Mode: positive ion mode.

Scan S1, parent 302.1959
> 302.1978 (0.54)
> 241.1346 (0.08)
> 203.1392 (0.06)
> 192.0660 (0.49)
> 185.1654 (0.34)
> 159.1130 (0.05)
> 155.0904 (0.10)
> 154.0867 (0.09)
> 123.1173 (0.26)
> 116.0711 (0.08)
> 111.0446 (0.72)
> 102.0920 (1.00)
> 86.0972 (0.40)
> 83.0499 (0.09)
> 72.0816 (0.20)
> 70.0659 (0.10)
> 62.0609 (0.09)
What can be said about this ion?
Tentative composition C15H28NO5+. (p = 0.81). RT 365 s.
Peaks: 302.1978 C15H28NO5+ (precursor) | 154.0867 C8H12NO2+ (loss of C7H16O3) | 123.1173 C9H15+ (loss of C6H13NO5) | 116.0711 C5H10NO2+ (loss of C10H18O3) | 111.0446 C6H7O2+ (loss of C9H21NO3) | 102.0920 C5H12NO+ | 86.0972 C5H12N+ | 83.0499 C5H7O+ | 72.0816 C4H10N+ | 70.0659 C4H8N+ | 62.0609 C2H8NO+
Candidates for C15H27NO5 [M+H]+, with the chance of each: CC1(C)CC(OC(=O)CCC(=O)O)CC(C)(C)N1CCO, p=19% | CCON1C(C)(C)CC(OC(=O)CCC(=O)O)CC1(C)C, p=13% | CC(CC=O)CN(C(=O)OC(C)(C)C)C(=O)OC(C)(C)C, p=6% | other, p=62%

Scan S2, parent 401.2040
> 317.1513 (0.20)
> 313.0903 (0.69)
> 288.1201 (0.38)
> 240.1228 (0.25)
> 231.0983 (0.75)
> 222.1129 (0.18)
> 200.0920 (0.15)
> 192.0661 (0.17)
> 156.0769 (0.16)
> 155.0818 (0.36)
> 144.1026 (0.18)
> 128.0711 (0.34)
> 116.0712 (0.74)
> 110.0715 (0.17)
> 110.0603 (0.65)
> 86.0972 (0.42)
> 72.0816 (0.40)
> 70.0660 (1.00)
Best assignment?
Formula candidates: C17H29N4O7+ (90% of fragment height). Fragments with one fitting formula: 156.0769 C6H10N3O2+, 155.0818 C7H11N2O2+, 144.1026 C7H14NO2+, 128.0711 C6H10NO2+, 116.0712 C5H10NO2+, 110.0715 C5H8N3+, 110.0603 C6H8NO+, 86.0972 C5H12N+, 72.0816 C4H10N+, 70.0660 C4H8N+. Often a marker: 110.0715 (histidine immonium), 86.0972 (leucine or isoleucine immonium), 70.0660 (proline immonium); isomers are possible. RT 365 s.

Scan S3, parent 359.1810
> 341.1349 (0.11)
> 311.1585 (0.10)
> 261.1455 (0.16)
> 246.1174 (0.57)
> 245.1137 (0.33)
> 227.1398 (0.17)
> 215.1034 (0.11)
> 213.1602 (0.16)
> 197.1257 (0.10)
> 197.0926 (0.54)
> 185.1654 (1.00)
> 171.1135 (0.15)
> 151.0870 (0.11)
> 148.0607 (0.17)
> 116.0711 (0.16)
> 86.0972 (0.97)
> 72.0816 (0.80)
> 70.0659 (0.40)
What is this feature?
Tentative composition C16H27N2O7+. Another ion of the same compound would help confirm this. (p = 0.79). RT 365 s.
Peaks: 261.1455 C11H21N2O5+ (loss of C5H6O2) | 245.1137 C10H17N2O5+ (loss of C6H10O2) | 227.1398 C11H19N2O3+ (loss of C5H8O4) | 215.1034 C9H15N2O4+ (loss of C7H12O3) | 213.1602 C11H21N2O2+ (loss of C5H6O5) | 197.0926 C9H13N2O3+ (loss of C7H14O4) | 185.1654 C10H21N2O+ (loss of C6H6O6) | 171.1135 C8H15N2O2+ (loss of C8H12O5) | 151.0870 C8H11N2O+ | 148.0607 C5H10NO4+ | 116.0711 C5H10NO2+ | 86.0972 C5H12N+ | 72.0816 C4H10N+ | 70.0659 C4H8N+

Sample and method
Source given for the study: cereal vinegar sediment (food)
Instrument: Q Exactive HF-X
Material: cereal vinegar sediment
Extract: 80% methanol
Method: positive mode, HSS T3, Q Exactive HF-X
Data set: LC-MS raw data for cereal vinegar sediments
Keywords: cereal vinegar sediment, LC-MS
Accession: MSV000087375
